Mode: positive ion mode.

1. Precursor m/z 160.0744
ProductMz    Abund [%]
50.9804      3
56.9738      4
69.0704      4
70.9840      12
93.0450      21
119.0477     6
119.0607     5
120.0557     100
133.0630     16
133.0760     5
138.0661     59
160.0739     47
Mass differences fit HCN to 133.0630. Low-mass fragments fit 120.0557 C6H6N3+, 93.0450 C5H5N2+. Eluted at 582 s.

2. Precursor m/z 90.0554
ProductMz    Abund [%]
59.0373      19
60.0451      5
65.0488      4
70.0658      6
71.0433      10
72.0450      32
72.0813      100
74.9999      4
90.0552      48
Likely formula C3H7NO2 ([M+H]+, ion C3H8NO2+). Eluted at 585 s.

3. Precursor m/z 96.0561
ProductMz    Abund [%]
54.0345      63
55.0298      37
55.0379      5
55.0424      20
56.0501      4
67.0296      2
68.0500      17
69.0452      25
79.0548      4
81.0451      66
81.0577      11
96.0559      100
Tentative composition C4H6N3+. Eluted at 581 s.
Candidates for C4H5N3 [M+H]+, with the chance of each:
- 2-aminopyrimidine, Nc1ncccn1, p=14%
- other, p=86%
Fragment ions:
- m/z 96.0559 C4H6N3+ precursor
- m/z 69.0452 C3H5N2+ (loss of HCN)
- m/z 56.0501 C3H6N+ (loss of CN2)
- m/z 55.0298 C2H3N2+ (loss of C2H3N)
- m/z 54.0345 C3H4N+ (loss of CH2N2)

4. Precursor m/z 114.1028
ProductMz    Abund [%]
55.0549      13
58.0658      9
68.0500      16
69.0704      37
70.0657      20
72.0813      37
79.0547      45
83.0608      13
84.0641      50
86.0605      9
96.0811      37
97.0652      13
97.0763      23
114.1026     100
Tentative composition C5H12N3+. Eluted at 575 s.

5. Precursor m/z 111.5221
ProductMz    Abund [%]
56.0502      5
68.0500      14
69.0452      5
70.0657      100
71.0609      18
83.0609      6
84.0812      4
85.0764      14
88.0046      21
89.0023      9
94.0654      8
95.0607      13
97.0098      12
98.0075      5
Unknown. Eluted at 591 s.

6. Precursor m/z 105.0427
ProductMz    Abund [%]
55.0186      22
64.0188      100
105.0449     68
Tentative composition C6H5N2+. Eluted at 595 s.
Fragment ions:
- m/z 105.0449 C6H5N2+ precursor
- m/z 64.0188 C4H2N+ (loss of C2H3N)

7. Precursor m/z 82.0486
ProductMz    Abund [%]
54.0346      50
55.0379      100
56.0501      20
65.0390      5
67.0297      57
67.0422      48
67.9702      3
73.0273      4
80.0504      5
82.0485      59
Mass differences fit HCN to 55.0379. Eluted at 580 s.

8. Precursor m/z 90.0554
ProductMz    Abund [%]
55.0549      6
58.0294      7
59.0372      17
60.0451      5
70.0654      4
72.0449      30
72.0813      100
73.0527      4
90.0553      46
Tentative composition C3H8NO2+. Eluted at 596 s.

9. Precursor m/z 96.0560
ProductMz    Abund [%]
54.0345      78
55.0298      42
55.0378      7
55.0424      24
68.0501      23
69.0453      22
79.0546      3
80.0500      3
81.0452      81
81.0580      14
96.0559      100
Tentative composition C4H6N3+. Eluted at 592 s.
Candidates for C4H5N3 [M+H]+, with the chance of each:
- 2-aminopyrimidine, Nc1ncccn1, p=14%
- other, p=86%
Fragment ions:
- m/z 96.0559 C4H6N3+ precursor
- m/z 69.0453 C3H5N2+ (loss of HCN)
- m/z 55.0298 C2H3N2+ (loss of C2H3N)
- m/z 54.0345 C3H4N+ (loss of CH2N2)

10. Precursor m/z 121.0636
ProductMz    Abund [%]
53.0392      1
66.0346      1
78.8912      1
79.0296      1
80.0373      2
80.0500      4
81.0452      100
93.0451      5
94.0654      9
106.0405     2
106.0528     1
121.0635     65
Low-mass fragments fit 93.0451 C5H5N2+, 81.0452 C4H5N2+. Eluted at 594 s.

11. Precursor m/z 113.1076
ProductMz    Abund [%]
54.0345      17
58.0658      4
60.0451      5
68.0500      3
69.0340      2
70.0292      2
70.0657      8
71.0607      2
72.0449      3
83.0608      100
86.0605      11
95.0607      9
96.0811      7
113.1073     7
Likely formula C6H12N2 ([M+H]+, ion C6H13N2+). Eluted at 583 s.
Fragment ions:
- m/z 113.1073 C6H13N2+ precursor
- m/z 96.0811 C6H10N+ (loss of NH3)
- m/z 83.0608 C4H7N2+ (loss of C2H6)
- m/z 70.0657 C4H8N+ (loss of C2H5N)
- m/z 58.0658 C3H8N+ (loss of C3H5N)
- m/z 54.0345 C3H4N+ (loss of C3H9N)

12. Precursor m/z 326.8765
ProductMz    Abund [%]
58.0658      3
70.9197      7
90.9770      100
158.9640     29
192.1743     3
Probably not a sample metabolite as such: salt cluster ion, C2H4O4Cl2F3Na3K+. Eluted at 595 s.

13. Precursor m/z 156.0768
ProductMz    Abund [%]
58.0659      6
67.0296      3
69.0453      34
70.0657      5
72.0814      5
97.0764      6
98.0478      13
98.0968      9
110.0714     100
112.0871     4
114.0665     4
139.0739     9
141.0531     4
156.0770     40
[M+H]+ of C6H9N3O2, probably histidine, NC(Cc1c[nH]cn1)C(=O)O. Eluted at 589 s.
Candidates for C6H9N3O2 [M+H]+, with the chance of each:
- histidine, NC(Cc1c[nH]cn1)C(=O)O, p=76%
- other, p=24%
Fragment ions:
- m/z 156.0770 C6H10N3O2+ precursor
- m/z 114.0665 C4H8N3O+ (loss of C2H2O)
- m/z 112.0871 C5H10N3+ (loss of CO2)
- m/z 110.0714 C5H8N3+ histidine immonium
- m/z 97.0764 C5H9N2+ (loss of CHNO2)
- m/z 72.0814 C4H10N+ (loss of C2N2O2)
- m/z 70.0657 C4H8N+ (loss of C2H2N2O2)
- m/z 69.0453 C3H5N2+ (loss of C3H5NO2)
- m/z 58.0659 C3H8N+ (loss of C3H2N2O2)

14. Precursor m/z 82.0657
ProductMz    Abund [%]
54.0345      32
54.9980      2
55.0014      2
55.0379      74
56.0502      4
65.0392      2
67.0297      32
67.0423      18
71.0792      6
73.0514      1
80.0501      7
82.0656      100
Likely formula C5H7N ([M+H]+, ion C5H8N+). Eluted at 579 s.

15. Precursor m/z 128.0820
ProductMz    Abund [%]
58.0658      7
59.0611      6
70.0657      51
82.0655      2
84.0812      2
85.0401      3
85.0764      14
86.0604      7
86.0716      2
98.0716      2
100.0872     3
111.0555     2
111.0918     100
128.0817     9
Tentative composition C5H10N3O+. Some main peaks are unassigned, so the spectrum may be mixed. Eluted at 588 s.

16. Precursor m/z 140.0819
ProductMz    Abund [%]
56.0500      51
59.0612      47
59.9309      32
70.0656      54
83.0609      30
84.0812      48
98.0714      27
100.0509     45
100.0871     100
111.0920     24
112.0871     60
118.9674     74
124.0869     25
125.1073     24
Tentative composition C6H10N3O+. Eluted at 586 s.
Fragment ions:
- m/z 112.0871 C5H10N3+ (loss of CO)
- m/z 100.0509 C3H6N3O+ (loss of C3H4)
- m/z 98.0714 C4H8N3+ (loss of C2H2O)
- m/z 84.0812 C5H10N+ (loss of CN2O)
- m/z 83.0609 C4H7N2+ (loss of C2H3NO)
- m/z 70.0656 C4H8N+ (loss of C2H2N2O)
- m/z 59.0612 C2H7N2+ (loss of C4H3NO)
- m/z 56.0500 C3H6N+ (loss of C3H4N2O)

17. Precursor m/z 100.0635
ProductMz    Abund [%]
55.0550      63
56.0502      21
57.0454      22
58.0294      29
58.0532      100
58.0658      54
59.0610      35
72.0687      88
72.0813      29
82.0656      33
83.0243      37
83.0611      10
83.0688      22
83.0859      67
Mass differences fit CO to 72.0687, C2H2O to 58.0532. Low-mass fragments fit 83.0611 C4H7N2+, 59.0610 C2H7N2+, 58.0658 C3H8N+, 58.0294 C2H4NO+, 57.0454 C2H5N2+, 56.0502 C3H6N+, 55.0550 C4H7+. Eluted at 574 s.

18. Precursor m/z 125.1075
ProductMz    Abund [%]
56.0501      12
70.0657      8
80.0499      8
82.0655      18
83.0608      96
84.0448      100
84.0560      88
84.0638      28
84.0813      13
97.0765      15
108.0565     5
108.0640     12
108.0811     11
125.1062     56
Composition C7H13N2+; not identified further. Eluted at 583 s.

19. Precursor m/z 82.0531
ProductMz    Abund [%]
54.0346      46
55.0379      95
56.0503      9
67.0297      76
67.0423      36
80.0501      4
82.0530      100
Low-mass fragments fit 67.0297 C3H3N2+, 54.0346 C3H4N+. Eluted at 577 s.

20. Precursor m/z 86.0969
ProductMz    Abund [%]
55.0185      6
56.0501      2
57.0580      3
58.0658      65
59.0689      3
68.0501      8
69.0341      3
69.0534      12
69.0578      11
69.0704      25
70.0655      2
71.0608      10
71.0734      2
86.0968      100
Likely formula C5H11N ([M+H]+, ion C5H12N+). Eluted at 579 s.
Candidates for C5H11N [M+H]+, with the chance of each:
- pentan-3-imine, CCC(=N)CC, p=6%
- pentan-2-imine, CCCC(C)=N, p=4%
- other, p=90%
Fragment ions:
- m/z 86.0968 C5H12N+ precursor
- m/z 69.0704 C5H9+ (loss of NH3)
- m/z 58.0658 C3H8N+ (loss of C2H4)

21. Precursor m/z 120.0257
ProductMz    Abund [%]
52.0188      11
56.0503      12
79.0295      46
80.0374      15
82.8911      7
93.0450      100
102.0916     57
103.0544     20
Not annotated. Eluted at 577 s.

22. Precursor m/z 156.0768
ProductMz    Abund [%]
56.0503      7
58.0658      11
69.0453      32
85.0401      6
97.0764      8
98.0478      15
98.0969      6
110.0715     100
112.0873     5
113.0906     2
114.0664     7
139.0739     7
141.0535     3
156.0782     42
[M+H]+ of C6H9N3O2, probably histidine, NC(Cc1c[nH]cn1)C(=O)O. Eluted at 578 s.
Candidates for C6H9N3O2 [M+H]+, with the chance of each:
- histidine, NC(Cc1c[nH]cn1)C(=O)O, p=76%
- other, p=24%
Fragment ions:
- m/z 156.0782 C6H10N3O2+ precursor
- m/z 114.0664 C4H8N3O+ (loss of C2H2O)
- m/z 112.0873 C5H10N3+ (loss of CO2)
- m/z 110.0715 C5H8N3+ histidine immonium
- m/z 97.0764 C5H9N2+ (loss of CHNO2)
- m/z 85.0401 C3H5N2O+ (loss of C3H5NO)
- m/z 69.0453 C3H5N2+ (loss of C3H5NO2)
- m/z 58.0658 C3H8N+ (loss of C3H2N2O2)
- m/z 56.0503 C3H6N+

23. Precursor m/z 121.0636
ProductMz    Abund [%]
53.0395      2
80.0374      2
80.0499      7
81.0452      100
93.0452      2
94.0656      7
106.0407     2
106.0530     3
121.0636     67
Low-mass fragments fit 81.0452 C4H5N2+, 80.0499 C5H6N+. Eluted at 582 s.

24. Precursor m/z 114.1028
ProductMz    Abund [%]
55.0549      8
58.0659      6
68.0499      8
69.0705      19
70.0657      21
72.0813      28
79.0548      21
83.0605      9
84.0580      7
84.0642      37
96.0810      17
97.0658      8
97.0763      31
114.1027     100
Composition C5H12N3+; not identified further. Eluted at 586 s.
Fragment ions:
- m/z 114.1027 C5H12N3+ precursor
- m/z 97.0763 C5H9N2+ (loss of NH3)
- m/z 83.0605 C4H7N2+ (loss of CH5N)
- m/z 72.0813 C4H10N+ (loss of CH2N2)
- m/z 70.0657 C4H8N+ (loss of CH4N2)
- m/z 68.0499 C4H6N+ (loss of CH6N2)
- m/z 58.0659 C3H8N+ (loss of C2H4N2)
- m/z 55.0549 C4H7+ (loss of CH5N3)

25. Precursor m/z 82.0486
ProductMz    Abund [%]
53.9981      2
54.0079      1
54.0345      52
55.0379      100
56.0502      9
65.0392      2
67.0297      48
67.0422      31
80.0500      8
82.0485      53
Mass differences fit HCN to 55.0379. Eluted at 591 s.

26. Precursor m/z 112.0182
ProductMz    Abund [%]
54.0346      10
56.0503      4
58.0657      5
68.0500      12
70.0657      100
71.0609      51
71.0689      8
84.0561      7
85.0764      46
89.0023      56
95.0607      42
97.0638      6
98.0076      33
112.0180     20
No annotation. Eluted at 578 s.

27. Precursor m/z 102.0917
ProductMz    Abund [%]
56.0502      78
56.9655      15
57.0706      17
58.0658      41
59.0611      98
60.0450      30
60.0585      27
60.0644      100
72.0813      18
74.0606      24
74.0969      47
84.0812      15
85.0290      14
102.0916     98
Composition C5H12NO+; not identified further. Eluted at 577 s.
Fragment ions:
- m/z 102.0916 C5H12NO+ precursor
- m/z 84.0812 C5H10N+ (loss of H2O)
- m/z 74.0969 C4H12N+ (loss of CO)
- m/z 74.0606 C3H8NO+ (loss of C2H4)
- m/z 72.0813 C4H10N+ (loss of CH2O)
- m/z 60.0450 C2H6NO+ (loss of C3H6)
- m/z 58.0658 C3H8N+ (loss of C2H4O)
- m/z 57.0706 C4H9+ (loss of CH3NO)
- m/z 56.0502 C3H6N+ (loss of C2H6O)

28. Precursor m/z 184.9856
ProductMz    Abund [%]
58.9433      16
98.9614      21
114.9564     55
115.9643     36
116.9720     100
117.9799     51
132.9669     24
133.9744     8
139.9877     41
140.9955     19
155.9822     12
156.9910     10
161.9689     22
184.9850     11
Reads as inorganic or metal-containing ion. Eluted at 596 s.

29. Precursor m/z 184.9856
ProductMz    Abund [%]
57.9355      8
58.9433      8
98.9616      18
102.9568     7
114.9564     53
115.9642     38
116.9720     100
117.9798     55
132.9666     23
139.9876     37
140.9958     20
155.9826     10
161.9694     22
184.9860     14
Reads as inorganic or metal-containing ion. Eluted at 584 s.

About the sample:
MS platform: Q Exactive Plus
Preparation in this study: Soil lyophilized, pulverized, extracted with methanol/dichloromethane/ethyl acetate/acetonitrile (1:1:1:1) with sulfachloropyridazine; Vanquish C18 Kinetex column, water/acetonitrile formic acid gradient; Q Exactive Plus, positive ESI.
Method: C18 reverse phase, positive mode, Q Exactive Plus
Run type: standard
Extract: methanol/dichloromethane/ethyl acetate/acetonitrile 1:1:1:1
Data set: Universtiy of Oklahoma USA soils 2019
